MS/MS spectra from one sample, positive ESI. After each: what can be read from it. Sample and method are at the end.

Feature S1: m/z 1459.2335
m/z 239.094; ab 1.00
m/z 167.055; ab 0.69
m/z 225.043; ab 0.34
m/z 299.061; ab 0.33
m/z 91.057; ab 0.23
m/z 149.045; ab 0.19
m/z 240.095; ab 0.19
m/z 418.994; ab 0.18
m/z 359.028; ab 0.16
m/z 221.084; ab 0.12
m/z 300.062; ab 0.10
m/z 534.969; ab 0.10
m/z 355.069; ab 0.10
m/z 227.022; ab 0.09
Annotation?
Reads as siloxane background ion. Confidence 0.95. RT 681 s.

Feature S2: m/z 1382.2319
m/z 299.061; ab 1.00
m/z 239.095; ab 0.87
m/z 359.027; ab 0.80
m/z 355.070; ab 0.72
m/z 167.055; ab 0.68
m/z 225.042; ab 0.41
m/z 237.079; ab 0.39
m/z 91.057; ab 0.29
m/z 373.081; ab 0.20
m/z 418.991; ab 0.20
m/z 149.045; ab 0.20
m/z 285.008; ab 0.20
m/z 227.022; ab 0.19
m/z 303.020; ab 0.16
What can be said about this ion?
Reads as siloxane background ion. Confidence 0.95. RT 653 s.

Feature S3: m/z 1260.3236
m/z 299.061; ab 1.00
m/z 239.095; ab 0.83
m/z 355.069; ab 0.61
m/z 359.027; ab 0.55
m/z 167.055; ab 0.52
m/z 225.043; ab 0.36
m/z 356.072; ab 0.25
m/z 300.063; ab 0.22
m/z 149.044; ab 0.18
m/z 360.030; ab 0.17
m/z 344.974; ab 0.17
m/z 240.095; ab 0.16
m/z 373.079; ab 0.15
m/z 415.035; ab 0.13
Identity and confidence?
Reads as siloxane background ion. Confidence 0.95. RT 681 s.

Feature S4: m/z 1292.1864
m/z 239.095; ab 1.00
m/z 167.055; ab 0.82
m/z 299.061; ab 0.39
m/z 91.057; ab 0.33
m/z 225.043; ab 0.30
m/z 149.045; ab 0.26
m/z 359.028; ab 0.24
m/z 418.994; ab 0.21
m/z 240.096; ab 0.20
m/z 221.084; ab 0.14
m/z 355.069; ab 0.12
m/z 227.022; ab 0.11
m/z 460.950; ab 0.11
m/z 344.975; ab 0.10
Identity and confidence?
Reads as siloxane background ion. Confidence 0.95. RT 668 s.

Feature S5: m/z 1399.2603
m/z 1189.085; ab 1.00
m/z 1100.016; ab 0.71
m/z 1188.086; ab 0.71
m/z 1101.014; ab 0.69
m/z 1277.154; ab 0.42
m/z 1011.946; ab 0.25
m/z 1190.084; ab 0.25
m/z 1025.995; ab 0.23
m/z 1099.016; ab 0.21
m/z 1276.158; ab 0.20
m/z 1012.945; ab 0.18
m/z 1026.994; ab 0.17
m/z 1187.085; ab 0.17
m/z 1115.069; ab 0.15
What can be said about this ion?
Reads as siloxane background ion. This scan alone may not settle the call. Confidence 0.93. RT 659 s.

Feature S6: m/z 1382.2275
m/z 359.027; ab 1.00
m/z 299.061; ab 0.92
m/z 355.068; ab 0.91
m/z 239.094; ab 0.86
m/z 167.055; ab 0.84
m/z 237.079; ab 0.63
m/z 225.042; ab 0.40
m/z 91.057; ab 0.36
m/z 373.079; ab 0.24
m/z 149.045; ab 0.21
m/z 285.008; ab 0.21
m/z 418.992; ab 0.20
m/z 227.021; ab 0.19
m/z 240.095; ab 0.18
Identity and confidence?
Reads as siloxane background ion. Confidence 0.95. RT 679 s.

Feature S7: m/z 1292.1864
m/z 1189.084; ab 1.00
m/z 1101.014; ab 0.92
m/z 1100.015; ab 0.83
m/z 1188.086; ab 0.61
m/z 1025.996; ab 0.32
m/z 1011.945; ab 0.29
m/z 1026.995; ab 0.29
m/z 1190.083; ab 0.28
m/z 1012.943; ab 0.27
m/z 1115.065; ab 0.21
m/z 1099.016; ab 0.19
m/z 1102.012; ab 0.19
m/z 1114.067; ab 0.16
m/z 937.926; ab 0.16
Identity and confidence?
Reads as siloxane background ion. This scan alone may not settle the call. Confidence 0.93. RT 669 s.

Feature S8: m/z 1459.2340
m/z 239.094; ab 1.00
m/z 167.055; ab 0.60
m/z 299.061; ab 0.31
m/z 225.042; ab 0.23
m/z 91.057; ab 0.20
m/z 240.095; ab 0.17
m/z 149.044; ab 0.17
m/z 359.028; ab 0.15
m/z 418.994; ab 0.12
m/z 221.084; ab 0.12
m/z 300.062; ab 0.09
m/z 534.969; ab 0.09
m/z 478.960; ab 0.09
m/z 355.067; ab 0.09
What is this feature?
Reads as siloxane background ion. Confidence 0.95. RT 692 s.

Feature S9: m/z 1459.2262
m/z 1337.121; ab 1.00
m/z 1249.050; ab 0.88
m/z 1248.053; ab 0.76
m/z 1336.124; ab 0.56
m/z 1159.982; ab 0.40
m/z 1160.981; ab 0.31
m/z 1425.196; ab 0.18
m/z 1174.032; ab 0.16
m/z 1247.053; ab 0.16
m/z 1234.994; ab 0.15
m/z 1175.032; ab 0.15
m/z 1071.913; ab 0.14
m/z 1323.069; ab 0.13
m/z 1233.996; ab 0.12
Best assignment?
Reads as siloxane background ion. This scan alone may not settle the call. Confidence 0.93. RT 665 s.

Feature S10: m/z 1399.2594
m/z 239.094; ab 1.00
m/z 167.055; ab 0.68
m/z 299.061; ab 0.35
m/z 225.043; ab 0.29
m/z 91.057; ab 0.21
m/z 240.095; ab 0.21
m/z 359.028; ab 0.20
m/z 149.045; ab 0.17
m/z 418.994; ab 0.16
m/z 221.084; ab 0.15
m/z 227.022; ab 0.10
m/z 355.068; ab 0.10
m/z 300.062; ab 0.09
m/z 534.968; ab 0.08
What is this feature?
Reads as siloxane background ion. Confidence 0.95. RT 684 s.

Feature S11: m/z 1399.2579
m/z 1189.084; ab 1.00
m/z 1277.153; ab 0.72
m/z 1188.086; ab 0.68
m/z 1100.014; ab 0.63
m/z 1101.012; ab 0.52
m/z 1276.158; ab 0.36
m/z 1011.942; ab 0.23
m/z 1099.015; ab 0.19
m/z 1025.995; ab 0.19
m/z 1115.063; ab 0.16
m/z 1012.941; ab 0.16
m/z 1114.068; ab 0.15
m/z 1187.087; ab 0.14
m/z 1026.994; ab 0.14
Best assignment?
Reads as siloxane background ion. This scan alone may not settle the call. Confidence 0.93. RT 676 s.

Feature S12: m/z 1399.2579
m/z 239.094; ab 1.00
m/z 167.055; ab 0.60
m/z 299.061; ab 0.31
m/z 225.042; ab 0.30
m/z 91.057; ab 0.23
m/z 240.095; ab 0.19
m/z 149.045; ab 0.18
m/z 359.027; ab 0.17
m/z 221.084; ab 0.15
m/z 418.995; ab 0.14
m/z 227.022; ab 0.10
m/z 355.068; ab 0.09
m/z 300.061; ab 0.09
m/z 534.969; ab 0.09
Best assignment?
Reads as siloxane background ion. Confidence 0.95. RT 676 s.

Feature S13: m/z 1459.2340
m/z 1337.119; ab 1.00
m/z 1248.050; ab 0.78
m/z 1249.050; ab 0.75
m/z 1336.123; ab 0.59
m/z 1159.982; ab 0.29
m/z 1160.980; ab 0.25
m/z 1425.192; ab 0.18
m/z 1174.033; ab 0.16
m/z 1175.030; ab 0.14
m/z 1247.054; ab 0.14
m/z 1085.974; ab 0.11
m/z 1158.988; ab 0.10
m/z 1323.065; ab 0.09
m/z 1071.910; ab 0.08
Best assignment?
Reads as siloxane background ion. This scan alone may not settle the call. Confidence 0.93. RT 693 s.

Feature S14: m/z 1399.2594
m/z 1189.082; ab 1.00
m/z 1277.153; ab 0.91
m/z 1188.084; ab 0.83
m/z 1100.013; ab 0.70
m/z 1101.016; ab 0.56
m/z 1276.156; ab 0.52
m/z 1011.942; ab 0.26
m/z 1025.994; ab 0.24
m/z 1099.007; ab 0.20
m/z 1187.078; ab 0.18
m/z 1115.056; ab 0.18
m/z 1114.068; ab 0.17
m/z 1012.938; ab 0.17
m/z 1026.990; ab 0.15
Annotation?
Reads as siloxane background ion. This scan alone may not settle the call. Confidence 0.93. RT 685 s.

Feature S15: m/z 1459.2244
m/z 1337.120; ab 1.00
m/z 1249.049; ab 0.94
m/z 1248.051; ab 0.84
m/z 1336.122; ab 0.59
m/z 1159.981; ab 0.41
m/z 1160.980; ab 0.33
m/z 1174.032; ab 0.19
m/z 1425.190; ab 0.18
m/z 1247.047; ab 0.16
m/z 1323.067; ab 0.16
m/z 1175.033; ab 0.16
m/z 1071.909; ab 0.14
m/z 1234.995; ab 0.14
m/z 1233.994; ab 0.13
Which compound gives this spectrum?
Reads as siloxane background ion. This scan alone may not settle the call. Confidence 0.93. RT 673 s.

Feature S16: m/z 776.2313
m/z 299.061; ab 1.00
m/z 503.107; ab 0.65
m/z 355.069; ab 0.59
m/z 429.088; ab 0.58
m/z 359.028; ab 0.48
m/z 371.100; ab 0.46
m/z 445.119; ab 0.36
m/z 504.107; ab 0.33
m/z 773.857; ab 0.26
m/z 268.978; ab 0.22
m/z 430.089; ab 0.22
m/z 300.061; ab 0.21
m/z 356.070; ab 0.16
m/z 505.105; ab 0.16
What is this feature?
Reads as siloxane background ion. Confidence 0.95. RT 661 s.

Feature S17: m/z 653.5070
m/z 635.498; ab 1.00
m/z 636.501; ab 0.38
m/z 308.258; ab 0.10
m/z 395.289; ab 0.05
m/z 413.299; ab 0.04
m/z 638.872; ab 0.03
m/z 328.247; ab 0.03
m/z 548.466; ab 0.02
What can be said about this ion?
Ion C37H69N2O7+, likely [M+H]+ of C37H68N2O7; structure open. Likely class: Carboxylic acids and derivatives. This scan alone may not settle the call. Confidence 0.91. RT 690 s.
Fragment ions: 308.258: C19H34NO2+ | 395.289: C22H39N2O4+ | 635.498: C37H67N2O6+
Structure candidates for C37H68N2O7 [M+H]+, most likely first: CC(C)CCCCCCCC=CCCC(=O)OC(CCCCCCCCCCCC(C)C)CC(=O)NCC(=O)NC(CO)C(=O)O, p=17% | CCCCCC=CCCCCCCCC(=O)OC(CCCCCCCC)CCCCCCCC(=O)NCC(=O)NC(CO)C(=O)O, p=13% | none of these, p=70%

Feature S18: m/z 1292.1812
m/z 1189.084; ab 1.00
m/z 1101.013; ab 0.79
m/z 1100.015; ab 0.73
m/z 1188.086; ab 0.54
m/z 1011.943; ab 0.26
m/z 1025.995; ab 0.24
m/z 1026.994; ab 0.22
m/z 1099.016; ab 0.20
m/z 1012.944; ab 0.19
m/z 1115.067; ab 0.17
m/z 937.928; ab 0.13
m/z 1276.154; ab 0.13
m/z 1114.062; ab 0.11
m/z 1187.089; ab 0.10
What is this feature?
Reads as siloxane background ion. This scan alone may not settle the call. Confidence 0.93. RT 658 s.

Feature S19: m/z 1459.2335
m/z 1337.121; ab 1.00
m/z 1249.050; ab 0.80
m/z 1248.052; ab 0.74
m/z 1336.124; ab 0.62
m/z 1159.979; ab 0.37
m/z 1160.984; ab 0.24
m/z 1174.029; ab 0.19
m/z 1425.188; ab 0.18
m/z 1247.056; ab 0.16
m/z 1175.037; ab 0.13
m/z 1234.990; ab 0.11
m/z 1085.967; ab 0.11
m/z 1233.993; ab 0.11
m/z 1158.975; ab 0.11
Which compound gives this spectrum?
Reads as siloxane background ion. This scan alone may not settle the call. Confidence 0.93. RT 681 s.

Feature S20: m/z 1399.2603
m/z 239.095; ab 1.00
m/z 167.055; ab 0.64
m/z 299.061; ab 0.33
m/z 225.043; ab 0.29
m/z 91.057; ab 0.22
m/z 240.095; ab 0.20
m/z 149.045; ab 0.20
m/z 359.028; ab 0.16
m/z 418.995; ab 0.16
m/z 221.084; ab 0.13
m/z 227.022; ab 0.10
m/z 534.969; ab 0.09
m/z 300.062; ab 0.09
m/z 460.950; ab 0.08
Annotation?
Reads as siloxane background ion. Confidence 0.95. RT 659 s.

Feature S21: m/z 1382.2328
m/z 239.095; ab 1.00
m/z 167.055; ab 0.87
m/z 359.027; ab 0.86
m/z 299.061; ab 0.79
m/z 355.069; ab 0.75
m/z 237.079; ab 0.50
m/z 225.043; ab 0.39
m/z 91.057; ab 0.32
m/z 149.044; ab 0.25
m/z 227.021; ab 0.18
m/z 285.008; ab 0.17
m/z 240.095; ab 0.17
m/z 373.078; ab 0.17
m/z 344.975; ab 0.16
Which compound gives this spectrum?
Reads as siloxane background ion. Confidence 0.95. RT 670 s.

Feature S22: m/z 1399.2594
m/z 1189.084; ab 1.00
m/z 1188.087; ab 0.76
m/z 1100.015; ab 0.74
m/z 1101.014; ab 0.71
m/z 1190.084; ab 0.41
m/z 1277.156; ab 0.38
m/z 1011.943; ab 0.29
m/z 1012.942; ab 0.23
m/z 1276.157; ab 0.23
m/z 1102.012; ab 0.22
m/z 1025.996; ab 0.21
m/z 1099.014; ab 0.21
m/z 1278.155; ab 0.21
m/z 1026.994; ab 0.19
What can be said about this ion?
Reads as siloxane background ion. This scan alone may not settle the call. Confidence 0.93. RT 652 s.

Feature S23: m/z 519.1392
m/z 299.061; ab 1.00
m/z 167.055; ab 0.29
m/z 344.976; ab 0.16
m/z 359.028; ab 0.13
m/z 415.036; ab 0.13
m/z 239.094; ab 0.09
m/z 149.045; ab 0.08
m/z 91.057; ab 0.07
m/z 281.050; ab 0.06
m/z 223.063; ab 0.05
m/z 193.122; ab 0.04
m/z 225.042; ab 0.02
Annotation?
Reads as siloxane background ion. Confidence 0.95. RT 692 s.

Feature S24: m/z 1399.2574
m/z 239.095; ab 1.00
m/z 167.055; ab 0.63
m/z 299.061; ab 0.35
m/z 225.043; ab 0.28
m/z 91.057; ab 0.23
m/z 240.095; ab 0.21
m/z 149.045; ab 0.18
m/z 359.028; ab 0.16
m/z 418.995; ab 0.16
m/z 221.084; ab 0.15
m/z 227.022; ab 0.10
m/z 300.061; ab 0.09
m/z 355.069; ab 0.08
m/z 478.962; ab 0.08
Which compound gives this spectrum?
Reads as siloxane background ion. Confidence 0.95. RT 667 s.

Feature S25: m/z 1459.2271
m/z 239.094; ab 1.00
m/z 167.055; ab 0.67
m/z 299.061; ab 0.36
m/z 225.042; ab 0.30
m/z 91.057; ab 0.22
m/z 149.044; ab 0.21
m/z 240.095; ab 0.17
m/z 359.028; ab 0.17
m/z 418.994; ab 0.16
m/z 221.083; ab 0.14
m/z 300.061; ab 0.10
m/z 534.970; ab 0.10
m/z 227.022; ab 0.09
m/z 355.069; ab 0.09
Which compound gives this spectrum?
Reads as siloxane background ion. Confidence 0.95. RT 656 s.

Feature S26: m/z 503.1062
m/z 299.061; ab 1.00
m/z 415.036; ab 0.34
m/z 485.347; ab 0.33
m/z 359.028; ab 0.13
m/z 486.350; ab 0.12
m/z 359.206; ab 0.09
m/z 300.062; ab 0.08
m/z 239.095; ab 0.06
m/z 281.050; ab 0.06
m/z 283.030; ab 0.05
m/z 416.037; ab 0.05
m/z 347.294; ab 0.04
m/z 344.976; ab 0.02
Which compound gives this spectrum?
Reads as siloxane background ion. Confidence 0.95. RT 695 s.

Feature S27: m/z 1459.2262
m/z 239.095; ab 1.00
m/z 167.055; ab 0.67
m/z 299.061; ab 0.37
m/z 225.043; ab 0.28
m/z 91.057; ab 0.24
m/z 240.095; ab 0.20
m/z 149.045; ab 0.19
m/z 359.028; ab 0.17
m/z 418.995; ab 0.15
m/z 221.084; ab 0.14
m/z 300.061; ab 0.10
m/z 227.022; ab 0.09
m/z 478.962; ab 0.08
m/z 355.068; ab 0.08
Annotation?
Reads as siloxane background ion. Confidence 0.95. RT 664 s.

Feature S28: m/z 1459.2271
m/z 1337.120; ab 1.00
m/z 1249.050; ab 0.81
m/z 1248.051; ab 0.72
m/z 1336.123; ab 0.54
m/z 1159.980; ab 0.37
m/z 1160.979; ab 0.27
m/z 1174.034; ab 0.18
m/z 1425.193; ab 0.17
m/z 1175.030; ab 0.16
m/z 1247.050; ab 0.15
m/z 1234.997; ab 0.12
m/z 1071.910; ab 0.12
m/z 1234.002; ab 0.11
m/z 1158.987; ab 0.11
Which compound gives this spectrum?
Reads as siloxane background ion. This scan alone may not settle the call. Confidence 0.93. RT 657 s.

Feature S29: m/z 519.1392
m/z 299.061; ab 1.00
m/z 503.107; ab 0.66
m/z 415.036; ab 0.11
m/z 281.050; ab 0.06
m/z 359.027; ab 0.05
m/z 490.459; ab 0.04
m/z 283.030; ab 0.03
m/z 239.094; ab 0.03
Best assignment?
Reads as siloxane background ion. Confidence 0.95. RT 693 s.

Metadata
Organism: Ostreopsis
Mass spectrometer: LTQ Orbitrap Elite
This injection: method: HCD 25 fragmentation; extract: PPL solid phase extraction at pH 8; material: culture supernatant
Title: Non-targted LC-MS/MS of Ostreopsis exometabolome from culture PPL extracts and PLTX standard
Tags: Ostreopsis, DOM, exometabolome
